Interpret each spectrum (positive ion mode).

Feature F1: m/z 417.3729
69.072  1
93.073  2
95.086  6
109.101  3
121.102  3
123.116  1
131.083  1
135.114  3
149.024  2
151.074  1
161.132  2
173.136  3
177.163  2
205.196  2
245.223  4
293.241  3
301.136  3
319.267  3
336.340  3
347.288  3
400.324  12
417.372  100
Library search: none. Formula: undetermined. Fragments with one fitting formula: 161.132 C12H17+, 121.102 C9H13+, 109.101 C8H13+, 95.086 C7H11+. Observed at 238 s.

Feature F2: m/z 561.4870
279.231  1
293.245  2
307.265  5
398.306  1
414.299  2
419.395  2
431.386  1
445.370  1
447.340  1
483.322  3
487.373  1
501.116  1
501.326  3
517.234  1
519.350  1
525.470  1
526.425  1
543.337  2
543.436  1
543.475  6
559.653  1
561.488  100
Best ion formula, uncertain: C36H65O4+. Observed at 298 s.

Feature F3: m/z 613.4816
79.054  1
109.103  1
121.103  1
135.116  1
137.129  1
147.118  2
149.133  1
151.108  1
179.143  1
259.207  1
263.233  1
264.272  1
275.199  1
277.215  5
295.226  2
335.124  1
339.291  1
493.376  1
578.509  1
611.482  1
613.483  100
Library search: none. Formula: undetermined. Fragments with one fitting formula: 149.133 C11H17+, 79.054 C6H7+. Observed at 534 s.

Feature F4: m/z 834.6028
146.982  1
184.073  5 = C5H15NO4P+
385.274  1 = C25H37O3+
386.276  1
389.304  1 = C25H41O3+
518.857  1
535.399  1
561.415  1
614.631  1
629.547  1 = C41H73O4+
632.635  2 = C42H82NO2+
651.532  6
651.586  2
774.614  1
775.523  7 = C45H76O8P+ (loss of C3H9N)
775.578  4
775.646  1
805.133  1
805.636  1
832.008  1
834.599  100 = precursor
A weak lead: PC 40:6, C48H84NO8P, [M+H]+. This spectrum alone may not be enough to confirm it. Estimated probability 0.54. Observed at 494 s.

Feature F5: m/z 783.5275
86.097  2
125.000  6 = C2H6O4P+
184.073  100 = C5H15NO4P+
185.075  42
503.333  2
520.339  2
521.344  3
600.507  1
781.049  11
Likely the lipid PC 34:6;O (C42H72NO9P, [M+NH4]+). Estimated probability 0.74. Observed at 358 s.

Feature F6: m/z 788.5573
146.981  2 = C2H5NaO4P+
184.073  15
185.076  5
186.077  4
187.080  1
279.266  1
603.536  1 = C39H71O4+
605.489  6
647.501  3
729.482  25 = C41H71NaO7P+ (loss of C3H9N)
745.475  2
785.584  2
786.087  1
788.559  100 = precursor
Likely the lipid PC O-36:5 (C44H80NO7P, [M+Na]+). Estimated probability 0.87. Observed at 399 s.

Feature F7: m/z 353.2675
74.097  15
75.102  5
209.116  12 = C12H17O3+
232.916  1
233.043  4
275.205  6
293.176  3
293.211  100 = C18H29O3+ (loss of C3H8O)
311.226  6
335.254  9
353.270  56 = precursor
Best ion formula, uncertain: C21H37O4+. Estimated probability 0.72. Observed at 528 s.

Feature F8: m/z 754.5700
121.101  1
271.241  1
294.315  2 = C20H40N+
307.297  1
337.273  1
362.279  1
363.289  40 = C23H39O3+
391.319  1
392.292  19
418.309  1
466.329  1
486.300  1
613.555  8 = C41H73O3+
736.567  2 = C43H79NO6P+ (loss of H2O)
754.575  100 = precursor
A weak lead: PE O-38:4, C43H80NO7P, [M+H]+. Estimated probability 0.60. Observed at 454 s.

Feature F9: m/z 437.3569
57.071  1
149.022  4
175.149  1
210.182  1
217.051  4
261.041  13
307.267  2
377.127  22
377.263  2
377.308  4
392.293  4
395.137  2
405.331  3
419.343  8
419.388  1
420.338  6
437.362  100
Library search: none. Formula: undetermined. Precursor loses H2O to 419.343, CH4O to 405.331. Fragments with one fitting formula: 57.071 C4H9+. Observed at 303 s.

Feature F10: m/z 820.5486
184.073  1
489.236  1 = C25H39NaO6P+
617.459  1
637.480  11
711.536  1
761.473  11 = C41H71NaO9P+ (loss of C3H9N)
761.511  2
817.916  1
820.545  100 = precursor
Likely formula C44H80NO9P ([M+Na]+, ion C44H80NNaO9P+). Estimated probability 0.90. Observed at 333 s.

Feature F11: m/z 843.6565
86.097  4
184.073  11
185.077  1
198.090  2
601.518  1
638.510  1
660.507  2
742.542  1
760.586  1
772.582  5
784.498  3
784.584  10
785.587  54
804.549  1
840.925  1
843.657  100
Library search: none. Formula: undetermined. Precursor loses C3H9N to 784.584. Fragments with one fitting formula: 86.097 C5H12N+. Observed at 390 s.

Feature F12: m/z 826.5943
184.073  22 = C5H15NO4P+
549.487  7 = C35H65O4+
642.512  1
643.472  1
643.519  4 = C41H72O3P+
766.505  1
767.508  5
808.584  66 = C46H83NO8P+ (loss of H2O)
809.525  2
826.592  100 = precursor
Likely formula C46H84NO9P ([M+H]+, ion C46H85NO9P+). Estimated probability 0.74. Observed at 304 s.

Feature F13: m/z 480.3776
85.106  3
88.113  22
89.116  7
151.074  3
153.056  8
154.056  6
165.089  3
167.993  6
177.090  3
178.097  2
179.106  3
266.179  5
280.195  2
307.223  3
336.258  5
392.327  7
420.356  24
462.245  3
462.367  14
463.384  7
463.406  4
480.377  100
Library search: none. Formula: undetermined. Precursor loses H2O to 462.367, C2H4O2 to 420.356. Observed at 251 s.

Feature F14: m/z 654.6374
264.268  2 = C18H34N+
265.248  1
282.279  4 = C18H36NO+
300.289  2 = C18H38NO2+
318.299  1 = C18H40NO3+
354.374  1
355.284  4 = C21H39O4+
381.300  4
383.315  3
409.330  1
437.361  1
521.460  1
549.486  3
577.520  1
606.616  1
618.616  4 = C41H80NO2+ (loss of 2 H2O)
636.628  28 = C41H82NO3+ (loss of H2O)
652.520  1
654.638  100 = precursor
A weak lead: Cer 41:0;O3, C41H83NO4, [M+H]+. Estimated probability 0.68. Observed at 506 s.

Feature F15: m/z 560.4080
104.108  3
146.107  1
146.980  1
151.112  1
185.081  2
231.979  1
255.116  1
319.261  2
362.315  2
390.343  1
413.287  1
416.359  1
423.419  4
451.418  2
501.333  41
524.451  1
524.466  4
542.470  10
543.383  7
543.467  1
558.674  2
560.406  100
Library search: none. Formula: undetermined. Precursor loses NH3 to 543.383, C3H9N to 501.333. Observed at 231 s.

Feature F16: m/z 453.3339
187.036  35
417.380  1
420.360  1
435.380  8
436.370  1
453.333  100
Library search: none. Candidate ion formulas, none certain: C23H50O6P+, score 0.17. Observed at 327 s.

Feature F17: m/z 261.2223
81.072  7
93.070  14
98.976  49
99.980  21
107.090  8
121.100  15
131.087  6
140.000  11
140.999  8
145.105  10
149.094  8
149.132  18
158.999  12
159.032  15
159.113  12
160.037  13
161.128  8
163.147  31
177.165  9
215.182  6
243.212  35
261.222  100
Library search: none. Formula: undetermined. Precursor loses H2O to 243.212. Fragments with one fitting formula: 149.132 C11H17+, 93.070 C7H9+. Observed at 543 s.

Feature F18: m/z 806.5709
146.980  1
184.072  10 = C5H15NO4P+
363.286  1 = C23H39O3+
580.537  1
593.596  1
599.587  1
601.517  1 = C39H69O4+
601.546  1
622.608  1
623.498  6
623.614  4 = C44H79O+
665.584  1 = C45H77O3+
746.482  1
746.603  1
746.628  1
747.495  8 = C43H72O8P+ (loss of C3H9N)
747.606  9
806.567  100 = precursor
Likely formula C46H80NO8P ([M+H]+, ion C46H81NO8P+). Class: Glycerophospholipids. Estimated probability 0.87. Observed at 458 s.

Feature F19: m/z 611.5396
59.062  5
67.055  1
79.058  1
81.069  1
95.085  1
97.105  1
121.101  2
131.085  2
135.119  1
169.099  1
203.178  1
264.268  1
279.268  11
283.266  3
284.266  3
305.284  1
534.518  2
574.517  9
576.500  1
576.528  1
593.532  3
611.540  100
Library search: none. Formula: undetermined. Precursor loses H2O + NH3 to 576.500. Fragments with one fitting formula: 121.101 C9H13+, 95.085 C7H11+, 67.055 C5H7+. Observed at 429 s.

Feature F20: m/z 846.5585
184.071  1
637.480  1
663.495  11
761.479  2
787.487  23 = C43H73NaO9P+ (loss of C3H9N)
843.831  1
846.564  100 = precursor
Likely the lipid PC 38:5;O (C46H82NO9P, [M+Na]+). Estimated probability 0.87. Observed at 297 s.

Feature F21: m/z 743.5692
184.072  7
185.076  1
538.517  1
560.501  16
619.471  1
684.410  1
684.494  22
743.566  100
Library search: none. Candidate ion formulas, none certain: C41H80N2O7P+, score 0.35. Precursor loses C3H9N to 684.494. Observed at 332 s.

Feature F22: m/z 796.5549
184.072  13 = C5H15NO4P+
481.232  1
546.272  1
613.482  9
737.471  12 = C41H70O9P+ (loss of C3H9N)
764.426  2
778.536  32 = C44H77NO8P+ (loss of H2O)
796.549  100 = precursor
Best ion formula, uncertain: C44H79NO9P+. Estimated probability 0.58. Observed at 246 s.

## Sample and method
Run type: pooled QC
Method: QTOF positive mode
Dataset: Metabolomics Workbench ST000685 - GNPS - Lipidomics analysis for human liver cell lines
Keywords: Metabolomics Workbench, ST000685, MS analysis
